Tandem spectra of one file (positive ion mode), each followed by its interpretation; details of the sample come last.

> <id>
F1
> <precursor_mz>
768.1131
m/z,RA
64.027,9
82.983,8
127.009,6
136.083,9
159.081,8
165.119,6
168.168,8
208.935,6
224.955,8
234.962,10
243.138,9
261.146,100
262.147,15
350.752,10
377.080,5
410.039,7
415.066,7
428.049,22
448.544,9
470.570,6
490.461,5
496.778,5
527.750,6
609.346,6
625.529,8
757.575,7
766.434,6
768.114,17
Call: Likely Coenzyme a, CC(C)(COP(=O)(O)OP(=O)(O)OCC1OC(n2cnc3c(N)ncnc32)C(O)C1OP(=O)(O)O)C(O)C(=O)NCCC(=O)NCCS or a close isomer (C21H36N7O16P3S, [M+H]+). A better scan would help confirm this. Confidence 0.81. tR 15.0 min. CE 15.
Ranked candidates for C21H36N7O16P3S [M+H]+: Coenzyme a, CC(C)(COP(=O)(O)OP(=O)(O)OCC1OC(n2cnc3c(N)ncnc32)C(O)C1OP(=O)(O)O)C(O)C(=O)NCCC(=O)NCCS, p=40% | CC(C)(CC(O)C(=O)NCCC(=O)NCCS)OP(=O)(O)OP(=O)(O)OCC1OC(n2cnc3c(N)ncnc32)C(O)C1OP(=O)(O)O, p=7% | CC(C)(COP(=O)(O)OP(=O)(O)OCC1OC(n2cnc3c(N)ncnc32)C(OP(=O)(O)O)C1O)C(O)C(=O)NCCC(=O)NCCS, p=4% | something else, p=49%

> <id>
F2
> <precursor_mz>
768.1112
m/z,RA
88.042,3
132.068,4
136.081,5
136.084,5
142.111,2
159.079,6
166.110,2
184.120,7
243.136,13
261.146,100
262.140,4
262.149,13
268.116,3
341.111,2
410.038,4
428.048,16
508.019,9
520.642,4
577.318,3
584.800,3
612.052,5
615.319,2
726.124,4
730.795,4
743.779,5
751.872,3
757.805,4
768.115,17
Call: Likely Coenzyme a, CC(C)(COP(=O)(O)OP(=O)(O)OCC1OC(n2cnc3c(N)ncnc32)C(O)C1OP(=O)(O)O)C(O)C(=O)NCCC(=O)NCCS or a close isomer (C21H36N7O16P3S, [M+H]+). A better scan would help confirm this. Confidence 0.73. The spectrum may be mixed. tR 14.9 min. CE 15.
Ranked candidates for C21H36N7O16P3S [M+H]+: Coenzyme a, CC(C)(COP(=O)(O)OP(=O)(O)OCC1OC(n2cnc3c(N)ncnc32)C(O)C1OP(=O)(O)O)C(O)C(=O)NCCC(=O)NCCS, p=40% | CC(C)(CC(O)C(=O)NCCC(=O)NCCS)OP(=O)(O)OP(=O)(O)OCC1OC(n2cnc3c(N)ncnc32)C(O)C1OP(=O)(O)O, p=11% | CC(C)(COP(=O)(O)OP(=O)(O)OCC1OC(n2cnc3c(N)ncnc32)C(OP(=O)(O)O)C1O)C(O)C(=O)NCCC(=O)NCCS, p=6% | CC(C)(COP(=O)(OCC1OC(n2cnc3c(N)ncnc32)C(O)C1OP(=O)(O)O)OP(=O)(O)O)C(O)C(=O)NCCC(=O)NCCS, p=3% | something else, p=40%

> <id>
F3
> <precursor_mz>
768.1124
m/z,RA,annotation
64.982,7,
70.066,7,C4H8N+
77.041,11,C3H9S+
82.011,9,
82.952,11,
92.017,6,C2H6NOS+
109.122,8,
136.082,16,
165.053,6,
191.975,6,
199.215,7,C12H27N2+
255.866,7,
261.146,100,
262.149,12,
279.114,7,
308.696,6,
363.219,13,
364.766,8,
407.230,7,
428.048,23,
492.733,6,
536.064,7,
583.199,7,
644.371,10,
665.399,6,
691.793,8,
700.460,7,
768.103,10,
Call: [M+H]+ of C21H36N7O16P3S; best candidate, uncertain: Coenzyme a, CC(C)(COP(=O)(O)OP(=O)(O)OCC1OC(n2cnc3c(N)ncnc32)C(O)C1OP(=O)(O)O)C(O)C(=O)NCCC(=O)NCCS. A better scan would help confirm this. Confidence 0.50. The spectrum may be mixed. tR 14.9 min. CE 15.
Ranked candidates for C21H36N7O16P3S [M+H]+: Coenzyme a, CC(C)(COP(=O)(O)OP(=O)(O)OCC1OC(n2cnc3c(N)ncnc32)C(O)C1OP(=O)(O)O)C(O)C(=O)NCCC(=O)NCCS, p=50% | CC(C)(CC(O)C(=O)NCCC(=O)NCCS)OP(=O)(O)OP(=O)(O)OCC1OC(n2cnc3c(N)ncnc32)C(O)C1OP(=O)(O)O, p=12% | CC(C)(COP(=O)(O)OP(=O)(O)OCC1OC(n2cnc3c(N)ncnc32)C(OP(=O)(O)O)C1O)C(O)C(=O)NCCC(=O)NCCS, p=7% | CC(C)(COP(=O)(OCC1OC(n2cnc3c(N)ncnc32)C(O)C1OP(=O)(O)O)OP(=O)(O)O)C(O)C(=O)NCCC(=O)NCCS, p=3% | something else, p=28%

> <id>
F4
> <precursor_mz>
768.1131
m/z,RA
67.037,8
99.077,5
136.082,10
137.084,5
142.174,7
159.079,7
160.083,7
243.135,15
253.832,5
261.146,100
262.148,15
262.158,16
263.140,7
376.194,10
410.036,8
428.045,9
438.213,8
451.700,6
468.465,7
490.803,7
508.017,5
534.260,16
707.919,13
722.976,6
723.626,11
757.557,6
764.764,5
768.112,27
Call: [M+H]+ of C21H36N7O16P3S; best candidate, uncertain: Coenzyme a, CC(C)(COP(=O)(O)OP(=O)(O)OCC1OC(n2cnc3c(N)ncnc32)C(O)C1OP(=O)(O)O)C(O)C(=O)NCCC(=O)NCCS. A better scan would help confirm this. Confidence 0.51. tR 15.0 min. CE 15.
Ranked candidates for C21H36N7O16P3S [M+H]+: Coenzyme a, CC(C)(COP(=O)(O)OP(=O)(O)OCC1OC(n2cnc3c(N)ncnc32)C(O)C1OP(=O)(O)O)C(O)C(=O)NCCC(=O)NCCS, p=51% | CC(C)(COP(=O)(O)OP(=O)(O)OCC1OC(n2cnc3c(N)ncnc32)C(OP(=O)(O)O)C1O)C(O)C(=O)NCCC(=O)NCCS, p=11% | CC(C)(CC(O)C(=O)NCCC(=O)NCCS)OP(=O)(O)OP(=O)(O)OCC1OC(n2cnc3c(N)ncnc32)C(O)C1OP(=O)(O)O, p=5% | something else, p=33%

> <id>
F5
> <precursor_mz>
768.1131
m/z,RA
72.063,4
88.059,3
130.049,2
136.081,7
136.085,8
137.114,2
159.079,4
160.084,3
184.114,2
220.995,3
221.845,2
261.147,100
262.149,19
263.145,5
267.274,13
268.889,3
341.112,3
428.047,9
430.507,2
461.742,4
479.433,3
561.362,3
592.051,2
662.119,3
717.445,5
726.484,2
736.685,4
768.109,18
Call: Likely Coenzyme a, CC(C)(COP(=O)(O)OP(=O)(O)OCC1OC(n2cnc3c(N)ncnc32)C(O)C1OP(=O)(O)O)C(O)C(=O)NCCC(=O)NCCS or a close isomer (C21H36N7O16P3S, [M+H]+). A better scan would help confirm this. Confidence 0.76. tR 14.9 min. CE 15.
Ranked candidates for C21H36N7O16P3S [M+H]+: Coenzyme a, CC(C)(COP(=O)(O)OP(=O)(O)OCC1OC(n2cnc3c(N)ncnc32)C(O)C1OP(=O)(O)O)C(O)C(=O)NCCC(=O)NCCS, p=40% | CC(C)(CC(O)C(=O)NCCC(=O)NCCS)OP(=O)(O)OP(=O)(O)OCC1OC(n2cnc3c(N)ncnc32)C(O)C1OP(=O)(O)O, p=11% | CC(C)(COP(=O)(O)OP(=O)(O)OCC1OC(n2cnc3c(N)ncnc32)C(OP(=O)(O)O)C1O)C(O)C(=O)NCCC(=O)NCCS, p=6% | CC(C)(COP(=O)(OCC1OC(n2cnc3c(N)ncnc32)C(O)C1OP(=O)(O)O)OP(=O)(O)O)C(O)C(=O)NCCC(=O)NCCS, p=3% | something else, p=40%

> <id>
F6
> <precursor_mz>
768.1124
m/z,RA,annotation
72.064,6,
75.075,5,
136.083,43,
142.107,7,C5H12N5+
169.079,5,
189.935,6,C4HNO4PS+
223.198,8,
243.134,8,
261.146,100,
262.150,20,
263.140,6,
370.074,5,
410.045,6,
428.049,55,
447.297,6,
481.355,8,
501.284,6,
604.533,6,
608.325,5,
617.113,8,
631.487,9,
650.711,6,
652.477,7,
683.324,6,
726.730,9,
742.913,9,
750.745,6,
768.119,15,C21H37N7O16P3S+ precursor
Call: [M+H]+ of C21H36N7O16P3S; best candidate, uncertain: Coenzyme a, CC(C)(COP(=O)(O)OP(=O)(O)OCC1OC(n2cnc3c(N)ncnc32)C(O)C1OP(=O)(O)O)C(O)C(=O)NCCC(=O)NCCS. A better scan would help confirm this. Confidence 0.50. The spectrum may be mixed. tR 14.9 min. CE 15.
Ranked candidates for C21H36N7O16P3S [M+H]+: Coenzyme a, CC(C)(COP(=O)(O)OP(=O)(O)OCC1OC(n2cnc3c(N)ncnc32)C(O)C1OP(=O)(O)O)C(O)C(=O)NCCC(=O)NCCS, p=50% | CC(C)(CC(O)C(=O)NCCC(=O)NCCS)OP(=O)(O)OP(=O)(O)OCC1OC(n2cnc3c(N)ncnc32)C(O)C1OP(=O)(O)O, p=12% | CC(C)(COP(=O)(O)OP(=O)(O)OCC1OC(n2cnc3c(N)ncnc32)C(OP(=O)(O)O)C1O)C(O)C(=O)NCCC(=O)NCCS, p=7% | CC(C)(COP(=O)(OCC1OC(n2cnc3c(N)ncnc32)C(O)C1OP(=O)(O)O)OP(=O)(O)O)C(O)C(=O)NCCC(=O)NCCS, p=3% | something else, p=28%

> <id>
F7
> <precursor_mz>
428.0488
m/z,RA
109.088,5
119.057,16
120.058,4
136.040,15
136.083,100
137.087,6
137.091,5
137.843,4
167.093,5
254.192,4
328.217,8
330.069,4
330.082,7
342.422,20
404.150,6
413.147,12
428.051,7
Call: Unassigned. tR 14.9 min. CE 15.

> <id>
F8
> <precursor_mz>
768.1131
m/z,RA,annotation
65.053,8,
115.004,7,
132.066,10,C5H10NO3+
136.080,8,
156.144,11,
159.079,7,
216.830,8,
243.136,13,
261.146,100,
262.150,10,
263.145,9,
308.125,7,
351.957,7,
359.770,7,
415.070,9,
428.049,19,
431.509,8,
462.798,8,
525.117,10,
536.527,8,
562.806,8,
632.901,9,
677.611,9,
678.346,7,
678.646,10,
761.284,12,
762.389,9,
768.111,21,C21H37N7O16P3S+ precursor
Call: Likely Coenzyme a, CC(C)(COP(=O)(O)OP(=O)(O)OCC1OC(n2cnc3c(N)ncnc32)C(O)C1OP(=O)(O)O)C(O)C(=O)NCCC(=O)NCCS or a close isomer (C21H36N7O16P3S, [M+H]+). A better scan would help confirm this. Confidence 0.80. tR 14.9 min. CE 15.
Ranked candidates for C21H36N7O16P3S [M+H]+: Coenzyme a, CC(C)(COP(=O)(O)OP(=O)(O)OCC1OC(n2cnc3c(N)ncnc32)C(O)C1OP(=O)(O)O)C(O)C(=O)NCCC(=O)NCCS, p=40% | CC(C)(CC(O)C(=O)NCCC(=O)NCCS)OP(=O)(O)OP(=O)(O)OCC1OC(n2cnc3c(N)ncnc32)C(O)C1OP(=O)(O)O, p=11% | CC(C)(COP(=O)(O)OP(=O)(O)OCC1OC(n2cnc3c(N)ncnc32)C(OP(=O)(O)O)C1O)C(O)C(=O)NCCC(=O)NCCS, p=6% | CC(C)(COP(=O)(OCC1OC(n2cnc3c(N)ncnc32)C(O)C1OP(=O)(O)O)OP(=O)(O)O)C(O)C(=O)NCCC(=O)NCCS, p=3% | something else, p=40%

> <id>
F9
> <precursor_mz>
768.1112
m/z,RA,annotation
56.992,10,
89.988,9,
102.908,7,
105.103,10,C4H13N2O+
109.895,13,
127.064,9,
131.855,7,
136.083,16,
151.804,11,
156.189,9,
160.896,7,
176.808,9,
188.775,7,
212.216,10,
253.831,11,
257.228,8,
261.146,100,
262.151,14,
263.145,8,
385.161,7,
455.386,9,
593.339,9,
655.972,8,
657.571,7,
701.465,10,
728.084,15,C18H33N7O16P3S+ loss of C3H4
743.264,10,
768.115,13,C21H37N7O16P3S+ precursor
Call: Likely Coenzyme a, CC(C)(COP(=O)(O)OP(=O)(O)OCC1OC(n2cnc3c(N)ncnc32)C(O)C1OP(=O)(O)O)C(O)C(=O)NCCC(=O)NCCS or a close isomer (C21H36N7O16P3S, [M+H]+). A better scan would help confirm this. Confidence 0.80. The spectrum may be mixed. tR 14.9 min. CE 15.
Ranked candidates for C21H36N7O16P3S [M+H]+: Coenzyme a, CC(C)(COP(=O)(O)OP(=O)(O)OCC1OC(n2cnc3c(N)ncnc32)C(O)C1OP(=O)(O)O)C(O)C(=O)NCCC(=O)NCCS, p=40% | CC(C)(CC(O)C(=O)NCCC(=O)NCCS)OP(=O)(O)OP(=O)(O)OCC1OC(n2cnc3c(N)ncnc32)C(O)C1OP(=O)(O)O, p=11% | CC(C)(COP(=O)(O)OP(=O)(O)OCC1OC(n2cnc3c(N)ncnc32)C(OP(=O)(O)O)C1O)C(O)C(=O)NCCC(=O)NCCS, p=6% | CC(C)(COP(=O)(OCC1OC(n2cnc3c(N)ncnc32)C(O)C1OP(=O)(O)O)OP(=O)(O)O)C(O)C(=O)NCCC(=O)NCCS, p=3% | something else, p=40%

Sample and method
Acquired on: Waters SYNAPT G2-S
